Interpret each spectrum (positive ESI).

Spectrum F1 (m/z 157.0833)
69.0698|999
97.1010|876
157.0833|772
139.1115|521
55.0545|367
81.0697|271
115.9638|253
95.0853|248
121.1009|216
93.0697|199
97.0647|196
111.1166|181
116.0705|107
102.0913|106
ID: Best ion formula, uncertain: C6H14NaO3+. The call may need more than this one scan. Some main peaks are unassigned, so the spectrum may be mixed. It comes off at 620 s.

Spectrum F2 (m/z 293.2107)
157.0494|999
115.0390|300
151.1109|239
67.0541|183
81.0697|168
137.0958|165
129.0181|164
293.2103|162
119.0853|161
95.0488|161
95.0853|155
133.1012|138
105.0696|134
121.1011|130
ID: The ion is C18H29O3+. This scan alone may not settle the call. Confidence 0.94. It comes off at 629 s.
Peaks:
  m/z 67.0541 C5H7+
  m/z 81.0697 C6H9+
  m/z 95.0488 C6H7O+
  m/z 95.0853 C7H11+
  m/z 105.0696 C8H9+
  m/z 115.0390 C5H7O3+
  m/z 119.0853 C9H11+
  m/z 121.1011 C9H13+
  m/z 133.1012 C10H13+
  m/z 137.0958 C9H13O+
  m/z 151.1109 C10H15O+
  m/z 293.2103 C18H29O3+ (precursor)
Structure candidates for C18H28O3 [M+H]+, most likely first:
  FA 18:4+1O, CCC=CCC1C(=O)C=CC1CCCCCCCC(=O)O, p=5%
  something else, p=95%

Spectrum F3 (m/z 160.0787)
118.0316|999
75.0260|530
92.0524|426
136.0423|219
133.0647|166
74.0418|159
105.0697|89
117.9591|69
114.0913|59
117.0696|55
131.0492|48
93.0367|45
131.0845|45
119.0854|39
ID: Best ion formula, uncertain: C7H14NOS+. Confidence 0.57. It comes off at 629 s.
Peaks:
  m/z 75.0260 C3H7S+
  m/z 92.0524 C3H10NS+
  m/z 93.0367 C3H9OS+
  m/z 114.0913 C6H12NO+
  m/z 118.0316 C4H8NOS+

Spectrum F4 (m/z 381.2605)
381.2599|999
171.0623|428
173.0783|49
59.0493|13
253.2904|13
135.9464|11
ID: C20H38NaO5+; most likely C20H38O5 as [M+Na]+. No structure assigned. This ion alone may not settle the call. Confidence 0.70. It comes off at 626 s.
Peaks:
  m/z 171.0623 C6H12NaO4+
  m/z 173.0783 C6H14NaO4+
  m/z 381.2599 C20H38NaO5+ (precursor)

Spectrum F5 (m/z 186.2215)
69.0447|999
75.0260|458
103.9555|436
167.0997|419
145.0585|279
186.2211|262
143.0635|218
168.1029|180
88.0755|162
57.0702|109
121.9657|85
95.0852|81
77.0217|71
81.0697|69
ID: Best ion formula, uncertain: C12H28N+. This scan alone may not settle the call. Some main peaks are unassigned, so the spectrum may be mixed. It comes off at 639 s.

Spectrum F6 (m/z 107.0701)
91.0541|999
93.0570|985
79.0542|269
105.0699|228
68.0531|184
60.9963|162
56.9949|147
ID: The ion is C4H11O3+. This scan alone may not settle the call. It comes off at 619 s.

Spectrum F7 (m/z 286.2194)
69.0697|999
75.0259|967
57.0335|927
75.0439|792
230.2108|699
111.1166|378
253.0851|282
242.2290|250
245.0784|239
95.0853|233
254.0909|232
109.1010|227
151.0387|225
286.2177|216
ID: Precursor loses CO2 to 242.2290. Low-mass fragments fit 111.1166 C8H15+, 109.1010 C8H13+, 95.0853 C7H11+, 75.0439 C3H7O2+, 69.0697 C5H9+, 57.0335 C3H5O+. Candidate ion formulas, none certain: C16H32NOS+, score 0.09. It comes off at 627 s.

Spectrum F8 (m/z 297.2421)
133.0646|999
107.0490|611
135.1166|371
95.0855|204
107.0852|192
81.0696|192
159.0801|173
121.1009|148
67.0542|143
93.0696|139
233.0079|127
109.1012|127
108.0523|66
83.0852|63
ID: C18H33O3+; most likely C18H32O3 as [M+H]+. No structure assigned. Confidence 0.85. It comes off at 626 s.
Peaks:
  m/z 67.0542 C5H7+
  m/z 81.0696 C6H9+
  m/z 83.0852 C6H11+
  m/z 93.0696 C7H9+
  m/z 95.0855 C7H11+
  m/z 107.0490 C7H7O+
  m/z 107.0852 C8H11+
  m/z 109.1012 C8H13+
  m/z 121.1009 C9H13+
  m/z 133.0646 C9H9O+
  m/z 135.1166 C10H15+

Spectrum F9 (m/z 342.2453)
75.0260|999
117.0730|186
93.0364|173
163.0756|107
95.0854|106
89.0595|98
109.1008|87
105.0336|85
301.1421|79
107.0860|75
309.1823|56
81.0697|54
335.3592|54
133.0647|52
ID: Candidate ion formulas, none certain: C19H36NO2S+, score 0.85. The first would be C19H35NO2S as [M+H]+. If C19H36NO2S+: main product ions: 163.0756 C10H11O2+, 133.0647 C9H9O+, 117.0730 C6H13S+, 109.1008 C8H13+, 107.0860 C8H11+, 105.0336 C7H5O+, 95.0854 C7H11+, 93.0364 C3H9OS+, 81.0697 C6H9+, 75.0260 C3H7S+. It comes off at 630 s.

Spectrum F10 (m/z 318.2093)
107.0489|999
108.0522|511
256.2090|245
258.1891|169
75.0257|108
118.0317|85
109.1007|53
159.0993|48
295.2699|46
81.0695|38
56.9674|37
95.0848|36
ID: Precursor loses C2H4O2 to 258.1891. Low-mass fragments fit 109.1007 C8H13+. It comes off at 639 s.

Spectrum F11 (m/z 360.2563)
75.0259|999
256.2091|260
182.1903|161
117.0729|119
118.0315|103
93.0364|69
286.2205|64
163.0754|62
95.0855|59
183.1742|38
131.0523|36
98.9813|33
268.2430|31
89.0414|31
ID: Candidate ion formulas, none certain: C19H38NO3S+, score 0.80. The first would be C19H37NO3S as [M+H]+. If C19H38NO3S+: assigned ions: 286.2205 C16H32NOS+, 256.2091 C15H30NS+, 182.1903 C12H24N+, 163.0754 C10H11O2+, 118.0315 C4H8NOS+, 117.0729 C6H13S+, 95.0855 C7H11+, 93.0364 C3H9OS+, 75.0259 C3H7S+. It comes off at 630 s.

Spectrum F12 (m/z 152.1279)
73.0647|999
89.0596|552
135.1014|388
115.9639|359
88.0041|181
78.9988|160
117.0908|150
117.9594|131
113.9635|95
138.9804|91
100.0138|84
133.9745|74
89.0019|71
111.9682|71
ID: Tentatively 2-(2-Ethoxyethoxy)ethanol, CCOCCOCCO (C6H14O3, [M+NH4]+). Likely class: Organooxygen compounds. Confidence 0.58. It comes off at 634 s.
Peaks:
  m/z 73.0647 C4H9O+
  m/z 89.0596 C4H9O2+
  m/z 117.0908 C6H13O2+
  m/z 135.1014 C6H15O3+
Structure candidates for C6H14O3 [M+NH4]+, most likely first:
  2-(2-Ethoxyethoxy)ethanol, CCOCCOCCO, p=58%
  something else, p=42%

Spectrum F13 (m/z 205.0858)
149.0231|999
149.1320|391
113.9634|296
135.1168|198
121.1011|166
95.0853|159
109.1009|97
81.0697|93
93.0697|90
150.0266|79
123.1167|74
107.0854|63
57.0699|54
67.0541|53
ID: Tentatively Monobutyl phthalate, CCCCOC(=O)c1ccccc1C(=O)O (C12H14O4, [M+H-H2O]+). Likely class: Benzene and substituted derivatives. Confidence 0.55. It comes off at 626 s.
Peaks:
  m/z 57.0699 C4H9+
  m/z 67.0541 C5H7+
  m/z 81.0697 C6H9+
  m/z 93.0697 C7H9+
  m/z 107.0854 C8H11+
  m/z 121.1011 C9H13+
  m/z 149.0231 C8H5O3+
Structure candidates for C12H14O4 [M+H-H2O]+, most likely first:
  Monobutyl phthalate, CCCCOC(=O)c1ccccc1C(=O)O, p=55%
  something else, p=45%

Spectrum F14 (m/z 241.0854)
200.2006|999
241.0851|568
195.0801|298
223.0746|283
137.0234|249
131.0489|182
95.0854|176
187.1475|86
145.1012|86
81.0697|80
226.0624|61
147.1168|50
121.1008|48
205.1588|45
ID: C15H13O3+; most likely C15H12O3 as [M+H]+. No structure assigned. It comes off at 618 s.

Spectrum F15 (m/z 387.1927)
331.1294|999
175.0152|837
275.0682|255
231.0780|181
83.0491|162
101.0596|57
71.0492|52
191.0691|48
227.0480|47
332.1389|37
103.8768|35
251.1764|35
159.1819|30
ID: Precursor loses C4H8 to 331.1294. Low-mass fragments fit 71.0492 C4H7O+. Candidate ion formulas, none certain: C24H28NaO3+, score 0.20. It comes off at 625 s.

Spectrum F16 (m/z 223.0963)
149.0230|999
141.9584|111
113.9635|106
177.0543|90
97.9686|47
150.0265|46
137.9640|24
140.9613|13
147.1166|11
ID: Tentatively Diethyl phthalate, CCOC(=O)c1ccccc1C(=O)OCC (C12H14O4, [M+H]+). Confidence 0.58. It comes off at 625 s.
Peaks:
  m/z 149.0230 C8H5O3+
  m/z 177.0543 C10H9O3+
Structure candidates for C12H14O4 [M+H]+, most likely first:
  Diethyl phthalate, CCOC(=O)c1ccccc1C(=O)OCC, p=58%
  something else, p=42%

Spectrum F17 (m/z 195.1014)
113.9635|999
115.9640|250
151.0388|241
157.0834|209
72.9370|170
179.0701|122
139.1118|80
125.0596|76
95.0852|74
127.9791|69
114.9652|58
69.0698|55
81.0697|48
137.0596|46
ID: Best ion formula, uncertain: C11H15O3+. Some main peaks are unassigned, so the spectrum may be mixed. It comes off at 623 s.

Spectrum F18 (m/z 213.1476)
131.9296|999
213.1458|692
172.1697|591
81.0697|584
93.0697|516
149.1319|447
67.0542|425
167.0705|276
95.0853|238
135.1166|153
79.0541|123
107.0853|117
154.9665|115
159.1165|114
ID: Precursor loses 3 H2O to 159.1165, CH2O2 + H2O to 149.1319. Low-mass fragments fit 149.1319 C11H17+, 135.1166 C10H15+, 107.0853 C8H11+, 95.0853 C7H11+, 93.0697 C7H9+, 81.0697 C6H9+, 79.0541 C6H7+, 67.0542 C5H7+. It comes off at 638 s.

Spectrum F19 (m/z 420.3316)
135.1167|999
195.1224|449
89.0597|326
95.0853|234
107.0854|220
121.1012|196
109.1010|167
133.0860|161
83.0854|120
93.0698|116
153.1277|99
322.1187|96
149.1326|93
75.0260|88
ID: C22H46NO6+; most likely C22H42O6 as [M+NH4]+. No structure assigned. Confidence 0.89. It comes off at 624 s.
Peaks:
  m/z 83.0854 C6H11+
  m/z 93.0698 C7H9+
  m/z 95.0853 C7H11+
  m/z 107.0854 C8H11+
  m/z 109.1010 C8H13+
  m/z 121.1012 C9H13+
  m/z 135.1167 C10H15+
  m/z 149.1326 C11H17+
  m/z 153.1277 C10H17O+
  m/z 195.1224 C8H19O5+

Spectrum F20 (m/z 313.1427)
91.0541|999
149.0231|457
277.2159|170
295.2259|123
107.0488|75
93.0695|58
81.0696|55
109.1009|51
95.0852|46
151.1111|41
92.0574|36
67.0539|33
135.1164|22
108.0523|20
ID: Likely Benzyl butyl phthalate, CCCCOC(=O)c1ccccc1C(=O)OCc1ccccc1 or a close isomer (C19H20O4, [M+H]+). Confidence 0.90. It comes off at 631 s.
Peaks:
  m/z 81.0696 C6H9+
  m/z 91.0541 C7H7+
  m/z 93.0695 C7H9+
  m/z 95.0852 C7H11+
  m/z 107.0488 C7H7O+
  m/z 109.1009 C8H13+
  m/z 149.0231 C8H5O3+
  m/z 151.1111 C10H15O+
Structure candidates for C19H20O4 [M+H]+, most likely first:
  Benzyl butyl phthalate, CCCCOC(=O)c1ccccc1C(=O)OCc1ccccc1, p=90%
  something else, p=10%

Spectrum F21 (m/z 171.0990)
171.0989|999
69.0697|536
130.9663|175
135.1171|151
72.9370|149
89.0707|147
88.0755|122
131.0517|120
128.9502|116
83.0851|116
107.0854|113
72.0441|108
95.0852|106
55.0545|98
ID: Unassigned. It comes off at 632 s.

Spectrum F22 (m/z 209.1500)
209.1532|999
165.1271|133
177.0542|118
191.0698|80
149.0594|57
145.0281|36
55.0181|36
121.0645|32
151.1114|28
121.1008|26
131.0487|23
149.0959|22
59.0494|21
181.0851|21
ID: Low-mass fragments fit 59.0494 C3H7O+. It comes off at 633 s.

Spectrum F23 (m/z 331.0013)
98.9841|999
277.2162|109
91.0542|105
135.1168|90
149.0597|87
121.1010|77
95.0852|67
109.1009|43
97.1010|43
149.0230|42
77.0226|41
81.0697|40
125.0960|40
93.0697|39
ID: Low-mass fragments fit 121.1010 C9H13+, 95.0852 C7H11+, 91.0542 C7H7+. It comes off at 624 s.

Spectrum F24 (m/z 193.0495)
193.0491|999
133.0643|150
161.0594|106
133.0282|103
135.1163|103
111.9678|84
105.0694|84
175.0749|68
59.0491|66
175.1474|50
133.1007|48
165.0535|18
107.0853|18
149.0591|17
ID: The ion is C10H9O4+. It comes off at 622 s.

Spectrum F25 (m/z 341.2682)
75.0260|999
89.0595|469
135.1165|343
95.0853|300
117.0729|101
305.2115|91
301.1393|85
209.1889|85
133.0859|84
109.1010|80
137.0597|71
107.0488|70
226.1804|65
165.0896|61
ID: C20H37O4+; most likely C20H36O4 as [M+H]+. No structure assigned. Confidence 0.73. It comes off at 627 s.
Peaks:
  m/z 95.0853 C7H11+
  m/z 107.0488 C7H7O+
  m/z 109.1010 C8H13+
  m/z 135.1165 C10H15+
  m/z 137.0597 C8H9O2+
  m/z 209.1889 C14H25O+

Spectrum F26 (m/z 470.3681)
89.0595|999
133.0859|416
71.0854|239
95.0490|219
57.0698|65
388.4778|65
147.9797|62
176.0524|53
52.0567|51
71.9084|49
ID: [M+NH4]+ of C23H48O8; a weak lead is CCCCCCCCCOCCOCCOCCOCCOCCOCCOCCO or something close to it. Likely class: Organooxygen compounds. Confidence 0.52. It comes off at 632 s.
Peaks:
  m/z 57.0698 C4H9+
  m/z 71.0854 C5H11+
  m/z 89.0595 C4H9O2+
  m/z 95.0490 C6H7O+
  m/z 133.0859 C6H13O3+
Structure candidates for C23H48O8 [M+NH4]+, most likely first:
  CCCCCCCCCOCCOCCOCCOCCOCCOCCOCCO, p=41%
  CCC(C)CCCCCOCCOCCOCCOCCOCCOCCOCCO (in silico), p=3%
  CC(C)CCCCCCOCCOCCOCCOCCOCCOCCOCCO (in silico), p=3%
  something else, p=53%

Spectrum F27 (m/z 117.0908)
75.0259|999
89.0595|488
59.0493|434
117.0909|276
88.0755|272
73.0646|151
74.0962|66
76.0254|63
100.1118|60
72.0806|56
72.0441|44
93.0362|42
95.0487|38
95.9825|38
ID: The ion is C6H13O2+. This ion alone may not settle the call. It comes off at 633 s.

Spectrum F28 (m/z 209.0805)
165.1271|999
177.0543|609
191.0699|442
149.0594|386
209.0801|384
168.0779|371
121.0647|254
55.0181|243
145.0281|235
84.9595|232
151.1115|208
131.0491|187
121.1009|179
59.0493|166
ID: The ion is C11H13O4+. Confidence 1.00. It comes off at 622 s.
Peaks:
  m/z 55.0181 C3H3O+
  m/z 59.0493 C3H7O+
  m/z 121.0647 C8H9O+
  m/z 121.1009 C9H13+
  m/z 131.0491 C9H7O+
  m/z 145.0281 C9H5O2+
  m/z 149.0594 C9H9O2+
  m/z 168.0779 C9H12O3+•
  m/z 177.0543 C10H9O3+
  m/z 191.0699 C11H11O3+
  m/z 209.0801 C11H13O4+ (precursor)

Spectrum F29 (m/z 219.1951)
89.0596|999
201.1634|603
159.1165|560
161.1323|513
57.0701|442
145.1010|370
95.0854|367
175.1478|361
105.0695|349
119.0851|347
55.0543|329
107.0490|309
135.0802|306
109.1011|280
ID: C12H27O3+; most likely C12H26O3 as [M+H]+. No structure assigned. It comes off at 636 s.

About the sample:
Listed for the study as a whole: Bacteria, Fungi
Mass spectrometer: Q Exactive Plus
Study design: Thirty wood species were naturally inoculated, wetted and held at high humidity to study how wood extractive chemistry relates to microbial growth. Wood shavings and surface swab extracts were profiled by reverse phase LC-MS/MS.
Method: reverse phase LC-MS/MS, Q Exactive Plus
Extract: 50% methanol soak
Material: wood shavings extract
Study: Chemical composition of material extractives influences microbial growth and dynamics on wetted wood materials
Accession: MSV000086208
